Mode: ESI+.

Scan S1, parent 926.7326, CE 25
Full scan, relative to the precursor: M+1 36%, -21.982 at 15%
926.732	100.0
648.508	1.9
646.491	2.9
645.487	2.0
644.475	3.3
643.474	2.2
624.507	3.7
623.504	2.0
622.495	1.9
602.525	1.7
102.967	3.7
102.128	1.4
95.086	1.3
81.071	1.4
Ion formula probably C59H98NaO6+. The selected precursor is its M+1 isotope peak. Retention 16.1 min.

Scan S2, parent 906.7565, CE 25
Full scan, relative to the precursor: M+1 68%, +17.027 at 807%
623.506	26.3 "C41H67O4+"
563.505	100.0
561.490	91.1 "C36H65O4+"
339.290	26.1
313.276	29.2 "C19H37O3+"
135.118	26.8 "C10H15+"
131.086	27.6 "C10H11+"
121.102	32.0 "C9H13+"
119.086	27.3 "C9H11+"
109.102	34.2 "C8H13+"
95.086	61.9 "C7H11+"
93.071	28.0 "C7H9+"
83.086	25.3 "C6H11+"
81.071	58.6 "C6H9+"
Ion formula probably C58H100NO6+. (p = 0.86). Retention 16.1 min.

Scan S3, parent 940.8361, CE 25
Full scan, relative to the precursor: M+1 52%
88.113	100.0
Ion formula probably C60H110NO6+. (p = 0.82). Retention 16.1 min.

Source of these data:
MS platform: Thermo Q Exactive Plus Orbitrap
Run details: run type: pooled QC; method: positive mode, reversed phase C18; chromatography: Reversed phase; ACQUITY UPLC CSH C18 (100 x 2.1mm,1.7um); material: Liver
Title: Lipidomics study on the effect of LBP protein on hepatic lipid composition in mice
